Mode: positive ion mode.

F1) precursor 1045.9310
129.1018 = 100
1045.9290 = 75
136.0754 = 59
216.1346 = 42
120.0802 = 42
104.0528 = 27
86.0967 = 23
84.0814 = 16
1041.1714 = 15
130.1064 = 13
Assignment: Small ions: 120.0802 C8H10N+, 86.0967 C5H12N+, 84.0814 C5H10N+. Often a marker: 120.0802 (phenylalanine immonium), 86.0967 (leucine or isoleucine immonium), 84.0814 (lysine or pipecolate immonium); isomers are possible. Formula: undetermined. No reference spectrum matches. Observed at 5.4 min.

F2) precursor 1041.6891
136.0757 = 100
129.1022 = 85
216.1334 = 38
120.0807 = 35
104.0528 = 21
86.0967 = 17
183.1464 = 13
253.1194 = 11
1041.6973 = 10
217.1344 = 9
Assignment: Small ions: 120.0807 C8H10N+, 86.0967 C5H12N+. Often a marker: 120.0807 (phenylalanine immonium), 86.0967 (leucine or isoleucine immonium); isomers are possible. Formula: undetermined. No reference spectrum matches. Observed at 5.4 min.

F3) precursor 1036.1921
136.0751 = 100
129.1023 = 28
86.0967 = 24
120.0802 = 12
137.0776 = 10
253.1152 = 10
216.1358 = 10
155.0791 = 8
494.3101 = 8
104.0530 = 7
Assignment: Small ions: 120.0802 C8H10N+, 86.0967 C5H12N+. Often a marker: 86.0967 (leucine or isoleucine immonium); isomers are possible. Formula: undetermined. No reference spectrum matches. Observed at 5.4 min.

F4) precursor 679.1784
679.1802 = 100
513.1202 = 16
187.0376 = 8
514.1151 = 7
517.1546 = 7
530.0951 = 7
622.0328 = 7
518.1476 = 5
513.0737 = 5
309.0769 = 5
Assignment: Ion C36H32NaO12+, likely [M+Na]+ of C36H32O12; structure open. Another ion of the same compound would help confirm this. Confidence 0.72. Observed at 5.4 min.
Assigned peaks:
- 679.1802 = C36H32NaO12+ precursor
- 530.0951 = C30H19NaO8+•
- 513.1202 = C29H21O9+ loss of C7H11NaO3

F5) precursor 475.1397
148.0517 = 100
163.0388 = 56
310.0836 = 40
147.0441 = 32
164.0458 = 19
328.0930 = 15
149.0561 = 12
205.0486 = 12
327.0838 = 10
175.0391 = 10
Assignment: Tentative formulas, best first: C27H23O8+ (score 0.20, explains 96%). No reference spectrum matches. Observed at 5.6 min.

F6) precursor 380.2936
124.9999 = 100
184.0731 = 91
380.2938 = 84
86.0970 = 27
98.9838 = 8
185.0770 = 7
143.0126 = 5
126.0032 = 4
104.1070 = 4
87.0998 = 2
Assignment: Tentatively tetradecyl 2-(trimethylazaniumyl)ethyl phosphate, CCCCCCCCCCCCCCOP(=O)([O-])OCC[N+](C)(C)C or a related isomer (C19H42NO4P, [M+H]+). Confidence 0.50. Observed at 6.3 min.
Ranked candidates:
- tetradecyl 2-(trimethylazaniumyl)ethyl phosphate, CCCCCCCCCCCCCCOP(=O)([O-])OCC[N+](C)(C)C as [M+H]+, p=0.50
- CCC(C)CC(C)CC(C)CC(C)COP(=O)(O)OCC[N+](C)(C)C as [M+H]+, p=0.05
- not listed, p=0.45
Assigned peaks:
- 380.2938 = C19H43NO4P+ precursor
- 184.0731 = C5H15NO4P+ loss of C14H28
- 124.9999 = C2H6O4P+
- 98.9838 = H4O4P+
- 86.0970 = C5H12N+

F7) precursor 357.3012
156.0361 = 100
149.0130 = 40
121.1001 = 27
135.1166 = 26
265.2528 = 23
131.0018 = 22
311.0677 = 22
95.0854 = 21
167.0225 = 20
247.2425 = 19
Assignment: Small ions: 135.1166 C10H15+, 95.0854 C7H11+. Formula: undetermined. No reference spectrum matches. Observed at 7.0 min.

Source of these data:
Source given for the study: food metagenome
Acquired on: maXis
Study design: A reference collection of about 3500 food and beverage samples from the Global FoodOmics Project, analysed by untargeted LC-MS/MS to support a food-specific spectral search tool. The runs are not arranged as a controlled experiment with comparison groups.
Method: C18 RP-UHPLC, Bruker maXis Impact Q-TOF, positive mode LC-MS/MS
Material: food and beverage
Extract: ethanol
Project: Global Foodomics dataset 3500
